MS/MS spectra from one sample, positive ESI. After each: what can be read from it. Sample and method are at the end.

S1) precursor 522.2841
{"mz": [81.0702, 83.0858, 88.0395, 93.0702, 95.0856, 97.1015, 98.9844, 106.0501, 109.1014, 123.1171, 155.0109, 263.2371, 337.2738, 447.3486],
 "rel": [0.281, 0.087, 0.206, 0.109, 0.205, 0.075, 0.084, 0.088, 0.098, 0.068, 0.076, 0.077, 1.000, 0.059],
 "assignment": ["C6H9+", "C6H11+", "C3H6NO2+", "C7H9+", "C7H11+", "C7H13+", "H4O4P+", "C3H8NO3+", "C8H13+", "C9H15+", "C3H8O5P+", "C18H31O+", "C21H37O3+", ""]}
Probably LPS 18:2, C24H44NO9P, as [M+H]+. RT = 11.9 min

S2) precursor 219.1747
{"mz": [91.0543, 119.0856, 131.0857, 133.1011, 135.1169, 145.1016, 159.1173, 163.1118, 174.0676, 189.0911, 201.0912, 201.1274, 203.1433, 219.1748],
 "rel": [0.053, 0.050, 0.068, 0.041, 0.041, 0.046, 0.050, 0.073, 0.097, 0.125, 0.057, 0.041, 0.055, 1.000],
 "assignment": ["C7H7+", "C9H11+", "C10H11+ (C5H12O lost)", "C10H13+ (C5H10O lost)", "C10H15+ (C5H8O lost)", "C11H13+ (C4H10O lost)", "C12H15+ (C3H8O lost)", "C11H15O+ (C4H8 lost)", "", "", "", "", "C14H19O+ (CH4 lost)", "C15H23O+ precursor"]}
The ion is C15H23O+. RT = 11.9 min

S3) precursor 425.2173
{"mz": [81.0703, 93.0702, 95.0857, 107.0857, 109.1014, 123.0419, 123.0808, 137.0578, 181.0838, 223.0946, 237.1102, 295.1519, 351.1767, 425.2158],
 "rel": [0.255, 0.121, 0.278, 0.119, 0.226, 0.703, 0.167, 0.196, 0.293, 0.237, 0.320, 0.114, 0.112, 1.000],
 "assignment": ["C6H9+", "C7H9+", "C7H11+", "C8H11+", "C8H13+", "C5H8NaO2+", "C8H11O+", "C6H10NaO2+", "C8H14NaO3+", "C10H16NaO4+", "C11H18NaO4+", "C14H24NaO5+", "C17H28NaO6+ (C3H6O2 lost)", "C20H34NaO8+ precursor"]}
Ion C20H34NaO8+, likely [M+Na]+ of C20H34O8; structure open. RT = 12.0 min

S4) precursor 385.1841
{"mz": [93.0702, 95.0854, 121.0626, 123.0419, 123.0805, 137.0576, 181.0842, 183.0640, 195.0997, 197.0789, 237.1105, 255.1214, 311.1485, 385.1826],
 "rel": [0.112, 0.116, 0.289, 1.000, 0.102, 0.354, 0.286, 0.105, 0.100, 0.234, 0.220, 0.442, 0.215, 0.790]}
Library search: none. Ranked ion formulas (unconfirmed): C17H30NaO8+ 0.17. Fragments with one fitting formula: 95.0854 C7H11+, 93.0702 C7H9+. RT = 12.1 min

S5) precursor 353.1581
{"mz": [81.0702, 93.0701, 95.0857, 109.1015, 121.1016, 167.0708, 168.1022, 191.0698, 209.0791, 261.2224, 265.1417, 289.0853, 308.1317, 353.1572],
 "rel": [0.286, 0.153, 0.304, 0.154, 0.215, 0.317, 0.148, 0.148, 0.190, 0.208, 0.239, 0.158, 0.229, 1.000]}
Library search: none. No formula scored well. Fragments with one fitting formula: 121.1016 C9H13+, 109.1015 C8H13+, 95.0857 C7H11+, 93.0701 C7H9+, 81.0702 C6H9+. RT = 12.2 min

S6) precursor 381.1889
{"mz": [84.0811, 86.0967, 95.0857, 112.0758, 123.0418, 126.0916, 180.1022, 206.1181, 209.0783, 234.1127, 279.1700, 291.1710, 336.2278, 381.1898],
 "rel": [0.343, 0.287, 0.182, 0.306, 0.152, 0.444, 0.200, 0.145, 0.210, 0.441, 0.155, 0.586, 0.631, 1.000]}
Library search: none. No formula scored well. Fragments with one fitting formula: 95.0857 C7H11+, 86.0967 C5H12N+, 84.0811 C5H10N+. RT = 12.2 min

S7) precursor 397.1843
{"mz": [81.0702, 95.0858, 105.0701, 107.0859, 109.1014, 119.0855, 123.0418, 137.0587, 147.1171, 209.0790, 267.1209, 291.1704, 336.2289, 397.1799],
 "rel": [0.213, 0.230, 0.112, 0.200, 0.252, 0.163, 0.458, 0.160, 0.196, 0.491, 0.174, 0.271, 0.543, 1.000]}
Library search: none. No formula scored well. Fragments with one fitting formula: 147.1171 C11H15+, 119.0855 C9H11+, 109.1014 C8H13+, 107.0859 C8H11+, 105.0701 C8H9+, 95.0858 C7H11+, 81.0702 C6H9+. RT = 12.2 min

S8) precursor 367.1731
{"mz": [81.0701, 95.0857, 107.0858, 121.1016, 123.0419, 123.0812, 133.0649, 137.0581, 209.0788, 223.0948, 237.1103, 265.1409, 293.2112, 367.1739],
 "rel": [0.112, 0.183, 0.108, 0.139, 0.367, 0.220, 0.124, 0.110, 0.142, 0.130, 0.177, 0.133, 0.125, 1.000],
 "assignment": ["C6H9+", "C7H11+", "C8H11+", "C9H13+", "C5H8NaO2+", "C8H11O+", "C9H9O+", "C6H10NaO2+", "C9H14NaO4+", "C10H16NaO4+", "C11H18NaO4+", "C13H22NaO4+", "", "C17H28NaO7+ precursor"]}
Ion C17H28NaO7+, likely [M+Na]+ of C17H28O7; structure open. RT = 12.3 min

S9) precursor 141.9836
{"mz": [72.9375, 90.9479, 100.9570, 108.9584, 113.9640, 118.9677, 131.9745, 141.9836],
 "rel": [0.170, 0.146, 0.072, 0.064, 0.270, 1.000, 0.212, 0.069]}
Likely inorganic or metal-containing ion. RT = 12.3 min

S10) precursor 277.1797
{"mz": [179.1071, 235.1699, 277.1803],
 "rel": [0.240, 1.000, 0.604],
 "assignment": ["C11H15O2+ (C6H10O lost)", "C15H23O2+ (C2H2O lost)", "C17H25O3+ precursor"]}
Ion C17H25O3+, likely [M+H]+ of C17H24O3; structure open. RT = 12.4 min.
Chance of each structure for C17H24O3 [M+H]+: (3,6-ditert-butyl-2-formylphenyl) acetate, CC(=O)Oc1c(C(C)(C)C)ccc(C(C)(C)C)c1C=O: 0.09; (2,6-ditert-butyl-4-formylphenyl) acetate, CC(=O)Oc1c(C(C)(C)C)cc(C=O)cc1C(C)(C)C: 0.04; CC(=O)OC=C1C=C(C(C)(C)C)C(=O)C(C(C)(C)C)=C1: 0.03; other: 0.84

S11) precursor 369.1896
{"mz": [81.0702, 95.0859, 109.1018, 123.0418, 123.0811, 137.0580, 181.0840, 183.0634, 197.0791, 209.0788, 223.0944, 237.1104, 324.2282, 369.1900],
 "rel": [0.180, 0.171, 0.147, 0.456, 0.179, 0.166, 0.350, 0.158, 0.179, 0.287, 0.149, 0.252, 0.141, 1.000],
 "assignment": ["C6H9+", "C7H11+", "C8H13+", "C5H8NaO2+", "C8H11O+", "C6H10NaO2+", "C8H14NaO3+", "C7H12NaO4+", "C8H14NaO4+", "C9H14NaO4+", "C10H16NaO4+", "C11H18NaO4+", "", "C17H30NaO7+ precursor"]}
Ion C17H30NaO7+, likely [M+Na]+ of C17H30O7; structure open. RT = 12.5 min

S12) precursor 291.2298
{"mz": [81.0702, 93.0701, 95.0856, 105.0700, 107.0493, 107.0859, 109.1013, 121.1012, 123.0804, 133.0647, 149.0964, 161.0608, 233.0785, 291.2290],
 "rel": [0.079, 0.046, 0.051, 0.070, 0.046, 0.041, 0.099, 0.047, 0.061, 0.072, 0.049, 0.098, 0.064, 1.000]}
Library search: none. No formula scored well. Fragments with one fitting formula: 109.1013 C8H13+, 95.0856 C7H11+, 81.0702 C6H9+. RT = 12.6 min

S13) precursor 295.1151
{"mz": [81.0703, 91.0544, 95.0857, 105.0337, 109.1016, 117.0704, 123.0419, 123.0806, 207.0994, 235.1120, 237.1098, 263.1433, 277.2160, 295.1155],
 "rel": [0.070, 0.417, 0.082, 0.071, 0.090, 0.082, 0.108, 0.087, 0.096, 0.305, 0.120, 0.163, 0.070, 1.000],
 "assignment": ["C6H9+", "C7H7+", "C7H11+", "C7H5O+", "C8H13+", "C9H9+", "C5H8NaO2+", "C8H11O+", "C10H16NaO3+ (C3H4O3 lost)", "", "C11H18NaO4+ (C2H2O2 lost)", "", "", "C13H20NaO6+ precursor"]}
Ion formula probably C13H20NaO6+. A better scan would help confirm this. RT = 12.7 min

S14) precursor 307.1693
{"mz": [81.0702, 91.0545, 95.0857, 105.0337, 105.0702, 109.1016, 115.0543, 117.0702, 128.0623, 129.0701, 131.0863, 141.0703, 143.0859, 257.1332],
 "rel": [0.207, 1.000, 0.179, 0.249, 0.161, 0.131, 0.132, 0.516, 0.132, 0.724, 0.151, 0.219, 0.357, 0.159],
 "assignment": ["C6H9+", "C7H7+", "C7H11+", "C7H5O+", "C8H9+", "C8H13+", "C9H7+", "C9H9+", "C10H8+•", "C10H9+", "C10H11+", "C11H9+", "C11H11+", "C20H17+ (CH6O2 lost)"]}
Ion formula probably C21H23O2+. RT = 12.9 min

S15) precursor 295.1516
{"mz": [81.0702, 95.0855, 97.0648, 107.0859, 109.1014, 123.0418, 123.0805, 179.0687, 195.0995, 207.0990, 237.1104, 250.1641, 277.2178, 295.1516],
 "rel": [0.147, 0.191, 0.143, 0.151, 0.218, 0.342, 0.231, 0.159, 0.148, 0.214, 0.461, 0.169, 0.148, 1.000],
 "assignment": ["C6H9+", "C7H11+", "C6H9O+", "C8H11+", "C8H13+", "C5H8NaO2+", "C8H11O+", "C8H12NaO3+", "C9H16NaO3+", "C10H16NaO3+ (C4H8O2 lost)", "C11H18NaO4+ (C3H6O lost)", "", "", "C14H24NaO5+ precursor"]}
Ion C14H24NaO5+, likely [M+Na]+ of C14H24O5; structure open. RT = 13.4 min

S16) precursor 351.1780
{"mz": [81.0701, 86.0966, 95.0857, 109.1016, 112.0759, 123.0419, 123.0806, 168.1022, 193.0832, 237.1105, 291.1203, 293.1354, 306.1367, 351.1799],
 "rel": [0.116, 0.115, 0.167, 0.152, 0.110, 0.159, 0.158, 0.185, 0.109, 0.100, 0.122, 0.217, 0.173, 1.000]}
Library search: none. No formula scored well. Fragments with one fitting formula: 109.1016 C8H13+, 95.0857 C7H11+, 86.0966 C5H12N+, 81.0701 C6H9+. RT = 13.6 min

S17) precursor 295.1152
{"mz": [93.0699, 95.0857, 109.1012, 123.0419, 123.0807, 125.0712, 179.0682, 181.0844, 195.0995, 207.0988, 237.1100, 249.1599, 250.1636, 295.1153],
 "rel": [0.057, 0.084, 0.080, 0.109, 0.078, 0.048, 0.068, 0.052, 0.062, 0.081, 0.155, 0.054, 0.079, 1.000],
 "assignment": ["C7H9+", "C7H11+", "C8H13+", "C5H8NaO2+", "C8H11O+", "", "C8H12NaO3+", "C8H14NaO3+", "C9H16NaO3+", "C10H16NaO3+ (C3H4O3 lost)", "C11H18NaO4+ (C2H2O2 lost)", "", "", "C13H20NaO6+ precursor"]}
Ion formula probably C13H20NaO6+. A better scan would help confirm this. RT = 13.7 min

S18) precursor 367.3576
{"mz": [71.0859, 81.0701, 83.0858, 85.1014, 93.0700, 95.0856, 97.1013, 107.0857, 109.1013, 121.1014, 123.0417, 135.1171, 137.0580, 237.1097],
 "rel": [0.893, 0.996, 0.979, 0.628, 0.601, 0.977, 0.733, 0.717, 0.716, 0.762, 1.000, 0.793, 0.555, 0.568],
 "assignment": ["C5H11+", "C6H9+", "C6H11+", "C6H13+", "C7H9+", "C7H11+", "C7H13+", "C8H11+", "C8H13+", "C9H13+", "", "C10H15+", "", ""]}
The ion is C24H47O2+. RT = 13.8 min

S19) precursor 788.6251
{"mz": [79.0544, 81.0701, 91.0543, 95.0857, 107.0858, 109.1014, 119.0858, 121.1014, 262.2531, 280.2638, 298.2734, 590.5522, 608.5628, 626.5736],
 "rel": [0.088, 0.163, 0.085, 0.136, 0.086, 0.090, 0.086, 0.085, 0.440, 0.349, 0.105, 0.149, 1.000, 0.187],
 "assignment": ["C6H7+", "C6H9+", "C7H7+", "C7H11+", "C8H11+", "C8H13+", "C9H11+", "C9H13+", "C18H32N+", "C18H34NO+", "C18H36NO2+", "C38H72NO3+", "C38H74NO4+", "C38H76NO5+"]}
Tentatively the lipid HexCer 38:1;O4 (C44H85NO10, [M+H]+). RT = 14.0 min

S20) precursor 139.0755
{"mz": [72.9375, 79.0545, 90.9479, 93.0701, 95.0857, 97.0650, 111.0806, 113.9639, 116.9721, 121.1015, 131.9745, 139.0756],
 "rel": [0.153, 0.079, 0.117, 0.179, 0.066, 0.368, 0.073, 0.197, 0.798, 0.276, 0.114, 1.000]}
The ion is C8H11O2+. RT = 14.3 min

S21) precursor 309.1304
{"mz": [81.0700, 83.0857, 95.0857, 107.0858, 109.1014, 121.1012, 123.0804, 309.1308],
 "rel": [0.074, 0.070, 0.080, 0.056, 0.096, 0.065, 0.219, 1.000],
 "assignment": ["C6H9+", "C6H11+", "C7H11+", "C8H11+", "C8H13+", "C9H13+", "C8H11O+", "C11H21N2O8+ precursor"]}
Ion formula probably C11H21N2O8+. This spectrum alone may not be enough to confirm it. RT = 14.3 min.
Chance of each structure for C11H20N2O8 [M+H]+: NC(=O)CCC(NCC(=O)C(O)C(O)C(O)CO)C(=O)O: 0.26; other: 0.74

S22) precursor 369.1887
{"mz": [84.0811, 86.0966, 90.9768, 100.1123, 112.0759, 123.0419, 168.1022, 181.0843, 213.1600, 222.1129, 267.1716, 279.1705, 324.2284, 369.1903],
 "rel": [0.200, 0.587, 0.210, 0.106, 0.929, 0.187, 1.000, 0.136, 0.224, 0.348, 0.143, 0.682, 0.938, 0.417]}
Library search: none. No formula scored well. Fragments with one fitting formula: 100.1123 C6H14N+, 86.0966 C5H12N+, 84.0811 C5H10N+. RT = 15.5 min

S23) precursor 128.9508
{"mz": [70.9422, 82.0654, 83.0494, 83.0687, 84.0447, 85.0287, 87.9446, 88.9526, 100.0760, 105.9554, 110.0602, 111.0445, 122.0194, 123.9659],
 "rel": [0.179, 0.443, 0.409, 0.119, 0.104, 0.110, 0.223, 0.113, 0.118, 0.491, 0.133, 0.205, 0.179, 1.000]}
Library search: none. No formula scored well. RT = 15.8 min

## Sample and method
Instrument: Q Exactive
Run type: blank
Method: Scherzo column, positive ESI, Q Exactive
Dataset: Tomato Endophyte Positive Mode
Repository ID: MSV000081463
